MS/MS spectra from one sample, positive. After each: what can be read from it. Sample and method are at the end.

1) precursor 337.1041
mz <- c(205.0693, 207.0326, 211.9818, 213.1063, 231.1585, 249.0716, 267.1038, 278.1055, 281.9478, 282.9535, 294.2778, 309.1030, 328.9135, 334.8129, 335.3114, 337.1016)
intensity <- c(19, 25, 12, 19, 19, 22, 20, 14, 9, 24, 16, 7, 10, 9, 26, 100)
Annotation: Best ion formula, uncertain: C18H18NaO5+. Another ion of the same compound would help confirm this. Much of the strong signal is not assigned to this ion. Elutes at 5.8 min.

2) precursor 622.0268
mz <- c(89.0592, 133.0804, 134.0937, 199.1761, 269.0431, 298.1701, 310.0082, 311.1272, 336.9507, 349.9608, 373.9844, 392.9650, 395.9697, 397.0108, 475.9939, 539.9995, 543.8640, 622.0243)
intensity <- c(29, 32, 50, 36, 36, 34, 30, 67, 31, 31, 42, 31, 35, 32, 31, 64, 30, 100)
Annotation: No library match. No confident formula. Elutes at 5.5 min.

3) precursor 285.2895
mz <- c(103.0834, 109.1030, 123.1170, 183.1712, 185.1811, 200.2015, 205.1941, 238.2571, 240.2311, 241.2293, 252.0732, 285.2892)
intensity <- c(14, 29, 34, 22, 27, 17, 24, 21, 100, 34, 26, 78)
annotation <- c(NA, NA, "C9H15+", NA, NA, "C12H26NO+", NA, NA, "C15H30NO+", "C14H29N2O+", NA, "C17H37N2O+ precursor")
Annotation: C17H37N2O+; most likely C17H36N2O as [M+H]+. No structure assigned. Elutes at 5.5 min.
Possible structures for C17H36N2O [M+H]+ (probability): N-[3-(Dimethylamino)propyl]dodecanamide, CCCCCCCCCCCC(=O)NCCCN(C)C: 0.23 | none of these: 0.77

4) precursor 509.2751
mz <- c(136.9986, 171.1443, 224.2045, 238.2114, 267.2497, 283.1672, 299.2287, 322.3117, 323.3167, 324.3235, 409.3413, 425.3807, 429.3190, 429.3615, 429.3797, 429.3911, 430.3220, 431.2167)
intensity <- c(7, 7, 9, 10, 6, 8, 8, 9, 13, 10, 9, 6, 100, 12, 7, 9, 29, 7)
annotation <- c(NA, NA, NA, NA, NA, NA, NA, NA, NA, NA, NA, NA, "C22H46NaO6+", NA, NA, NA, NA, NA)
Annotation: [M+Na]+ of C22H46O9S; a weak lead is C12-alkyl-5-ethoxy-sulfate, CCCCCCCCCCCCOCCOCCOCCOCCOCCOS(=O)(=O)O or something close to it. Another ion of the same compound would help confirm this. Elutes at 6.2 min.

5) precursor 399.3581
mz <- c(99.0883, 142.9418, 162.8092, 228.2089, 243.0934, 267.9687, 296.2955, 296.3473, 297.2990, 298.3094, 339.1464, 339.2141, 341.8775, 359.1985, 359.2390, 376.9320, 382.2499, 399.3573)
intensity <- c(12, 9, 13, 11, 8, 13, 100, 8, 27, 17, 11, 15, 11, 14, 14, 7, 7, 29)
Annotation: Best ion formula, uncertain: C23H47N2O3+. Elutes at 6.6 min.

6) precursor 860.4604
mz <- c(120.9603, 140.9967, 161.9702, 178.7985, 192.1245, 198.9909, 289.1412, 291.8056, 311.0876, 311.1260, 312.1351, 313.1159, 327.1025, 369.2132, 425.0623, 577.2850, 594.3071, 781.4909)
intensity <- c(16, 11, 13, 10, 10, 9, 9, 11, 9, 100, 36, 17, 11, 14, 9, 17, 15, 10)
annotation <- c(NA, NA, NA, NA, "C8H18NO4+", NA, "C17H21O4+", NA, NA, "C19H19O4+", NA, NA, "C22H15O3+", "C16H33O9+", NA, "C27H45O13+", "C27H48NO13+", NA)
Annotation: Best ion formula, uncertain: C42H70NO17+. A better scan would help confirm this. Elutes at 5.4 min.

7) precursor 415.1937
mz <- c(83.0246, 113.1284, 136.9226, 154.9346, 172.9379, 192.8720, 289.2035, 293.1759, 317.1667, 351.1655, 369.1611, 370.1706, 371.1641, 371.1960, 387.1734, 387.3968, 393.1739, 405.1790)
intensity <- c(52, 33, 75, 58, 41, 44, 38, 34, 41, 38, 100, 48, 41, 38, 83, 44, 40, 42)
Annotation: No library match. No confident formula. Losses from the precursor: CH3NO to 370.1706. Elutes at 6.1 min.

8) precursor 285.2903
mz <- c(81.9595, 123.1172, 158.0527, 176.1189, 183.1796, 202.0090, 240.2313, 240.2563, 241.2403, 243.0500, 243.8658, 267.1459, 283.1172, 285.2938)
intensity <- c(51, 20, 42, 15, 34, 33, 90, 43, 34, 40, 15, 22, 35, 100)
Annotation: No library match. No confident formula. Losses from the precursor: C2H7N to 240.2313. Elutes at 5.9 min.

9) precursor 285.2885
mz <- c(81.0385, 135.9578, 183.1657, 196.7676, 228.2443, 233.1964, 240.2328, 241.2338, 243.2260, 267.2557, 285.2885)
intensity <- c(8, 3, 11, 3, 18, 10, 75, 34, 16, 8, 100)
annotation <- c(NA, NA, NA, NA, NA, NA, "C15H30NO+", NA, NA, NA, "C17H37N2O+ precursor")
Annotation: C17H37N2O+; most likely C17H36N2O as [M+H]+. No structure assigned. A better scan would help confirm this. Elutes at 5.3 min.
Possible structures for C17H36N2O [M+H]+ (probability): N-[3-(Dimethylamino)propyl]dodecanamide, CCCCCCCCCCCC(=O)NCCCN(C)C: 0.16 | none of these: 0.84

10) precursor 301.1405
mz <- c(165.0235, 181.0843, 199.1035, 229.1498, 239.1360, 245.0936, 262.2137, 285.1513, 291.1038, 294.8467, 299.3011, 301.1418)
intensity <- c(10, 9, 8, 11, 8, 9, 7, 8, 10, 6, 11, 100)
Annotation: Ion formula C16H22NaO4+; adduct and structure open. Another ion of the same compound would help confirm this. Elutes at 6.5 min.

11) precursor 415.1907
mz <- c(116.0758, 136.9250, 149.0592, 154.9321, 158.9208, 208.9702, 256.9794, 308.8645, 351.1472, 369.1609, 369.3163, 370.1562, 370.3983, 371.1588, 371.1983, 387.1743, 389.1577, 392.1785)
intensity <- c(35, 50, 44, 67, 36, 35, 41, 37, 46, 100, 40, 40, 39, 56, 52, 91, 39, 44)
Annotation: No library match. No confident formula. Losses from the precursor: CO2 to 371.1983. Elutes at 6.1 min.

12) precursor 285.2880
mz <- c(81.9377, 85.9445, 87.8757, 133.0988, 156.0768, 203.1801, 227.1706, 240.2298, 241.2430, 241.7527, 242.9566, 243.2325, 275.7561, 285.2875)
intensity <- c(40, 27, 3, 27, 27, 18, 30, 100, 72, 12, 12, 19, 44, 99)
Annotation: Best ion formula, uncertain: C17H37N2O+. A better scan would help confirm this. Much of the strong signal is not assigned to this ion. Elutes at 5.5 min.

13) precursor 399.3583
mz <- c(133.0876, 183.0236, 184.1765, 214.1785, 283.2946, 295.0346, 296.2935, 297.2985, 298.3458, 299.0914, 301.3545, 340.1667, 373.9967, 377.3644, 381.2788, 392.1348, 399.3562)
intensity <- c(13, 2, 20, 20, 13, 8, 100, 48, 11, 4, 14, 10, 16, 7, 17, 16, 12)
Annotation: Best ion formula, uncertain: C23H47N2O3+. Elutes at 6.6 min.

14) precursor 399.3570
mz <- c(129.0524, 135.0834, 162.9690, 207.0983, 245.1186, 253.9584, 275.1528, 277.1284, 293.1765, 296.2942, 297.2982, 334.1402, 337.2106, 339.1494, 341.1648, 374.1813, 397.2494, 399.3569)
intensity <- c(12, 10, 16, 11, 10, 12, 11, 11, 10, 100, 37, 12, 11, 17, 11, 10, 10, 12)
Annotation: Best ion formula, uncertain: C23H47N2O3+. Much of the strong signal is not assigned to this ion. Elutes at 6.6 min.

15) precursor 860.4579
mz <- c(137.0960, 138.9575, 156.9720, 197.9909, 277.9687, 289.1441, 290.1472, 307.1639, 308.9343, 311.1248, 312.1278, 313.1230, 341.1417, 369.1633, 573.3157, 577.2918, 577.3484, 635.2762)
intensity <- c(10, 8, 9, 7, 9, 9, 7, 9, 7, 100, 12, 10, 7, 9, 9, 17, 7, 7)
annotation <- c("C9H13O+", NA, NA, NA, NA, "C17H21O4+", NA, NA, NA, "C19H19O4+", NA, "C22H17O2+", "C13H25O10+", "C29H21+", NA, NA, NA, NA)
Annotation: Best ion formula, uncertain: C42H70NO17+. A better scan would help confirm this. Elutes at 5.3 min.

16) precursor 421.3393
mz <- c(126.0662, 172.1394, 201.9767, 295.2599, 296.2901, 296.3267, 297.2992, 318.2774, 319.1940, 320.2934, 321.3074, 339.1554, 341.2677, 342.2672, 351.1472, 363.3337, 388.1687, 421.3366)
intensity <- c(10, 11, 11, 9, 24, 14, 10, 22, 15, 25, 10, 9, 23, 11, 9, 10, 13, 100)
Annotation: Ion formula C23H46N2NaO3+; adduct and structure open. Another ion of the same compound would help confirm this. Elutes at 6.0 min.

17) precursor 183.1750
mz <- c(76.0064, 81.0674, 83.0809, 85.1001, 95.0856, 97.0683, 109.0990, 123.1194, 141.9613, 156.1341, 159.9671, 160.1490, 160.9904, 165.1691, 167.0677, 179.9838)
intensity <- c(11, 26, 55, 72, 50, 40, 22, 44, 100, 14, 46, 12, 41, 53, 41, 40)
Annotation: Best ion formula, uncertain: C12H23O+. Much of the strong signal is not assigned to this ion. Elutes at 6.5 min.

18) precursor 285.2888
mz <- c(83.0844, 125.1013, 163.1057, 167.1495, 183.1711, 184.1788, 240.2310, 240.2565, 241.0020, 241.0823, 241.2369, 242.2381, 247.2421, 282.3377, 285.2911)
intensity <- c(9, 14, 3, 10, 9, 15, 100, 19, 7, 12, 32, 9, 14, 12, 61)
annotation <- c("C6H11+", NA, NA, NA, NA, NA, "C15H30NO+", NA, NA, NA, NA, NA, NA, NA, "C17H37N2O+ precursor")
Annotation: C17H37N2O+; most likely C17H36N2O as [M+H]+. No structure assigned. A better scan would help confirm this. Elutes at 5.4 min.
Possible structures for C17H36N2O [M+H]+ (probability): N-[3-(Dimethylamino)propyl]dodecanamide, CCCCCCCCCCCC(=O)NCCCN(C)C: 0.16 | none of these: 0.84

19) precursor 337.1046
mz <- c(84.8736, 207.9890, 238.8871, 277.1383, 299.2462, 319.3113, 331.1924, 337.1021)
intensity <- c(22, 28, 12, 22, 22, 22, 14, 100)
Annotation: Ion formula C18H18NaO5+; adduct and structure open. Another ion of the same compound would help confirm this. Elutes at 5.6 min.

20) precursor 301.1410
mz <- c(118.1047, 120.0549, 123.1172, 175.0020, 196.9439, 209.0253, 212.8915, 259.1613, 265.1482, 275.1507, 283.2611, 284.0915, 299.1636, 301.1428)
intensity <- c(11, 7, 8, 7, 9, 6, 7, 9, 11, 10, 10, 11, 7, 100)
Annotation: Ion formula C16H22NaO4+; adduct and structure open. Another ion of the same compound would help confirm this. Elutes at 6.5 min.

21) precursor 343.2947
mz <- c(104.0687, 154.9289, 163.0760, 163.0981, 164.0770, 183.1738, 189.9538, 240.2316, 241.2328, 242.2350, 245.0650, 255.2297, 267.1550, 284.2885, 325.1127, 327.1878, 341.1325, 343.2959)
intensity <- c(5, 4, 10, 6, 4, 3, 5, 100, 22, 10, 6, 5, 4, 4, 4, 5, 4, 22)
annotation <- c(NA, NA, "C10H11O2+", NA, NA, NA, NA, "C15H30NO+", NA, NA, NA, "C16H31O2+", NA, NA, NA, NA, NA, "C19H39N2O3+ precursor")
Annotation: Ion formula C19H39N2O3+; adduct and structure open. A better scan would help confirm this. Elutes at 5.4 min.

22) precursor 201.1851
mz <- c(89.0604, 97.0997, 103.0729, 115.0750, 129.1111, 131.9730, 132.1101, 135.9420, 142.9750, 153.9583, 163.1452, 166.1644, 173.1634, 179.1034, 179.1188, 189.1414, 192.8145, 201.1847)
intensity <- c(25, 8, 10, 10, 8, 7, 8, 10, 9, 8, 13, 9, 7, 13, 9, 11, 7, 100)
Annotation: Best ion formula, uncertain: C12H25O2+. Elutes at 6.5 min.

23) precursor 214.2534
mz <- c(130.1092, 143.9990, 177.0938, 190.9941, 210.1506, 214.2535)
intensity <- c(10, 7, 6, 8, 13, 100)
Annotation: Best ion formula, uncertain: C14H32N+. Elutes at 5.7 min.

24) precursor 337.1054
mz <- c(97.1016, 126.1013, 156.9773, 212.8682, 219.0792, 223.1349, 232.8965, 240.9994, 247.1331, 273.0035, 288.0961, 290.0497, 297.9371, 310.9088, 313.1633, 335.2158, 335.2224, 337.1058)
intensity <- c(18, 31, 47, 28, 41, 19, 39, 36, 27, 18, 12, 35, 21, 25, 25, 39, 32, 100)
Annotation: Best ion formula, uncertain: C18H18NaO5+. Another ion of the same compound would help confirm this. Much of the strong signal is not assigned to this ion. Elutes at 5.7 min.

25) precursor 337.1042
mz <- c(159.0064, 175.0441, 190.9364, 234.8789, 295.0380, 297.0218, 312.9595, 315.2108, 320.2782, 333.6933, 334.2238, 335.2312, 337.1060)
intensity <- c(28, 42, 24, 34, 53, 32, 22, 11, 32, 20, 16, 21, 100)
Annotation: Best ion formula, uncertain: C18H18NaO5+. Another ion of the same compound would help confirm this. Much of the strong signal is not assigned to this ion. Elutes at 5.7 min.

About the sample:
Source given for the study: Homo sapiens
MS platform: maXis
Material: personal beauty product
Method: UPLC-Q-TOF maXis positive mode
Study: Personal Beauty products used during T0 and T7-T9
